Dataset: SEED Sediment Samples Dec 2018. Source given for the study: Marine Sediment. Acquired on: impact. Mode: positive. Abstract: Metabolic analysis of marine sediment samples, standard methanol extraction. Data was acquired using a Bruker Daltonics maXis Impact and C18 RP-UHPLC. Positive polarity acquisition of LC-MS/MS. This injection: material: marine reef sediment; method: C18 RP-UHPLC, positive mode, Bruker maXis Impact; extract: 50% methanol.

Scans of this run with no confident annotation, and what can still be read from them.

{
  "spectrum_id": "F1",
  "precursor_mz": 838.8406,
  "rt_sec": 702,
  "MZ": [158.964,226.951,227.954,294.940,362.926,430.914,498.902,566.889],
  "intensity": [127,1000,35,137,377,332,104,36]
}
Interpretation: Probably not a sample metabolite as such: salt cluster ion, C12H8O20F6Na11+.

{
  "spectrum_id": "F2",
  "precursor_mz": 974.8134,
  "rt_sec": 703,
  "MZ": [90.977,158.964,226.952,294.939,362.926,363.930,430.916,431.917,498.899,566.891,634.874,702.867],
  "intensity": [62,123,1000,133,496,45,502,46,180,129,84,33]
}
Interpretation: Probably not a sample metabolite as such: salt cluster ion, C14H10O24F6Na13+.

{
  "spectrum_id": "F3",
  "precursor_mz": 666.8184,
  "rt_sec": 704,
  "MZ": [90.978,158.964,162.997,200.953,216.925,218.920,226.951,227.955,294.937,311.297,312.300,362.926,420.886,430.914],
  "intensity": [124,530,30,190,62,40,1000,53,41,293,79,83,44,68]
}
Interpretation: Reads as inorganic or metal-containing ion.

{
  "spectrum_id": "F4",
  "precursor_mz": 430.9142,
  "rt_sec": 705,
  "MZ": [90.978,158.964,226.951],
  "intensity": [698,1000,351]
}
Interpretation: Probably not a sample metabolite as such: salt cluster ion, C6H6O12Na7+.

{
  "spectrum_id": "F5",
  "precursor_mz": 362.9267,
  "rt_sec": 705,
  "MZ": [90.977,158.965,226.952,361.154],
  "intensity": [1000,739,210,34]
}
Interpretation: Reads as inorganic or metal-containing ion.

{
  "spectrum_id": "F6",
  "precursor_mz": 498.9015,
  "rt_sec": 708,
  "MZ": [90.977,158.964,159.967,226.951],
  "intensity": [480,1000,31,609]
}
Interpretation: Probably not a sample metabolite as such: salt cluster ion, C7H3O10F6Na6+.

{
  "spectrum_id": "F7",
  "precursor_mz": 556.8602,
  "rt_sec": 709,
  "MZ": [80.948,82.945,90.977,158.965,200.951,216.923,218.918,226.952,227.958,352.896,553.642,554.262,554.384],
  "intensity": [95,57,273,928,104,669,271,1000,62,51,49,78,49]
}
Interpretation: Reads as inorganic or metal-containing ion.

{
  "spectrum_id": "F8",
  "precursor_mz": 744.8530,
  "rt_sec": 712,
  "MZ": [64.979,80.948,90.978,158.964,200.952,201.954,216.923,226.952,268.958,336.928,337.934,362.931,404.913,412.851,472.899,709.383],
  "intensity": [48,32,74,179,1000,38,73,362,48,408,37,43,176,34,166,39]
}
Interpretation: Probably not a sample metabolite as such: salt cluster ion, C8H13O22PNa11+.

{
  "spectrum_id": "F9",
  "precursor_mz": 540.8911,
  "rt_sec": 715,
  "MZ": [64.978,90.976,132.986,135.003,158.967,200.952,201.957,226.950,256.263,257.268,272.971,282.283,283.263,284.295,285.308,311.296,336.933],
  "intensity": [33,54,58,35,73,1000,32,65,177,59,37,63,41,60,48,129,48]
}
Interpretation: Reads as inorganic or metal-containing ion.

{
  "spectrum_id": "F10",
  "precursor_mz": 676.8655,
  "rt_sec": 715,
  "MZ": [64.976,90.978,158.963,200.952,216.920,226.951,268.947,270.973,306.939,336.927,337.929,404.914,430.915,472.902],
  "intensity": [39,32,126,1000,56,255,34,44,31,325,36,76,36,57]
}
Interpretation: Reads as inorganic or metal-containing ion.

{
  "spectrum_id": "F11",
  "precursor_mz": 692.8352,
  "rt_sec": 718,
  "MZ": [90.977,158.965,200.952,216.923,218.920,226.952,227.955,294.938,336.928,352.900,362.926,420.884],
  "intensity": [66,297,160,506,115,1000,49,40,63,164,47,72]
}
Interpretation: Reads as inorganic or metal-containing ion.

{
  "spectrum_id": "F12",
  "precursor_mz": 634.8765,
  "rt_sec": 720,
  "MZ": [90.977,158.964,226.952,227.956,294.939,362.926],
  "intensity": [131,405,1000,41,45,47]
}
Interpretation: Reads as inorganic or metal-containing ion.

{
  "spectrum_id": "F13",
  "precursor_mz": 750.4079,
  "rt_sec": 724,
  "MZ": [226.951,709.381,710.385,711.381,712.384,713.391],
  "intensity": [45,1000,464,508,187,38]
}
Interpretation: Ranked ion formulas (unconfirmed): C39H60NO13+ (score 0.09, explains 60%).

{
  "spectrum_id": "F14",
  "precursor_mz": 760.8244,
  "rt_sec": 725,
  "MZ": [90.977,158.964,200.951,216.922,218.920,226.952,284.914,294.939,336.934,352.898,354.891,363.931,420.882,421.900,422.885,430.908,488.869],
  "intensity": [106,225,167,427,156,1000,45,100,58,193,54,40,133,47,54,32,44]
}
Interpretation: Probably not a sample metabolite as such: salt cluster ion, C10H10O20ClNa12+.

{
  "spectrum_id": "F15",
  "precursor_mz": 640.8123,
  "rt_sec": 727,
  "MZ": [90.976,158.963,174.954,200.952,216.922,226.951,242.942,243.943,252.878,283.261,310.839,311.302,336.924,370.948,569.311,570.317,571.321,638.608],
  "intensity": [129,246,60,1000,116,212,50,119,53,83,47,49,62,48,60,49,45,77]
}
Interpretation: Reads as inorganic or metal-containing ion.

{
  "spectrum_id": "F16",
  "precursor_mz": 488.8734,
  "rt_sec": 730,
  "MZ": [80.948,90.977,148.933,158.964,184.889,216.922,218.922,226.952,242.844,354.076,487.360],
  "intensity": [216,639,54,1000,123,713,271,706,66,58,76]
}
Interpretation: Reads as inorganic or metal-containing ion.

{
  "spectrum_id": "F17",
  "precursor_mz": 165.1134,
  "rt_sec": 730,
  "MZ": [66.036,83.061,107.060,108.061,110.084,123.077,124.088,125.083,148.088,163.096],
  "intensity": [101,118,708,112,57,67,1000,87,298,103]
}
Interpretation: Ion formula C8H13N4+; adduct and structure open. A better scan would help confirm this.

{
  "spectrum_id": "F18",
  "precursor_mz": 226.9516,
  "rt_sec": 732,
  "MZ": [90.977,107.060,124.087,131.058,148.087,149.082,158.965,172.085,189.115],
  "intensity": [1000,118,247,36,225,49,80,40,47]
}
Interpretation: Probably not a sample metabolite as such: salt cluster ion, C3HO4F3Na3+. A better scan would help confirm this.

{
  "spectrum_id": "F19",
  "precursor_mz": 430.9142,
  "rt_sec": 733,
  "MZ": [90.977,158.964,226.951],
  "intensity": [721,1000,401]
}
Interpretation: Probably not a sample metabolite as such: salt cluster ion, C6H6O12Na7+.

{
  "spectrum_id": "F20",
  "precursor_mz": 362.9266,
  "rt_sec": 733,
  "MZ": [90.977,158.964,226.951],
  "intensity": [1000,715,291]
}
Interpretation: Probably not a sample metabolite as such: salt cluster ion, C5H5O10Na6+.

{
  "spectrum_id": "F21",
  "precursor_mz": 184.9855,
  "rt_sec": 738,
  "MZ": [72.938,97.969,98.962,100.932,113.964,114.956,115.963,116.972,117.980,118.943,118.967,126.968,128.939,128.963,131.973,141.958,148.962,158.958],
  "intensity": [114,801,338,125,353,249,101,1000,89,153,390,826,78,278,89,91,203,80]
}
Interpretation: Reads as inorganic or metal-containing ion.

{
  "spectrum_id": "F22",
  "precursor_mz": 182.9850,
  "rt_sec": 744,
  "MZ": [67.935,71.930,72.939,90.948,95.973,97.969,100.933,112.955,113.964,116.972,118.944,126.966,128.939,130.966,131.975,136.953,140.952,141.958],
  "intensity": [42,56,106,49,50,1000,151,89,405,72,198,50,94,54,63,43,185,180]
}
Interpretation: Reads as inorganic or metal-containing ion.

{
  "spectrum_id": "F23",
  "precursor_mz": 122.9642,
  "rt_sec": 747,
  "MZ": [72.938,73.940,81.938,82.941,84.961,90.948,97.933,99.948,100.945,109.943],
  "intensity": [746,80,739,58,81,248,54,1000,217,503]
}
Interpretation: Reads as inorganic or metal-containing ion.
